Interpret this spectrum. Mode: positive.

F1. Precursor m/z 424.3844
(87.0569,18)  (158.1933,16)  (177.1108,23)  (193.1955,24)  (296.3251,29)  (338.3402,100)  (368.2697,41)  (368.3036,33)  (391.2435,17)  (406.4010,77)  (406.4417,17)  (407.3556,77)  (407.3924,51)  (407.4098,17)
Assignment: No confident formula. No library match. Retention time: 4.5 min.

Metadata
Organism or sample type: Mus musculus
Material: dorsal root ganglia
Time: 24 weeks of age
Treatment: control diet
Strain: C57BL/6
Data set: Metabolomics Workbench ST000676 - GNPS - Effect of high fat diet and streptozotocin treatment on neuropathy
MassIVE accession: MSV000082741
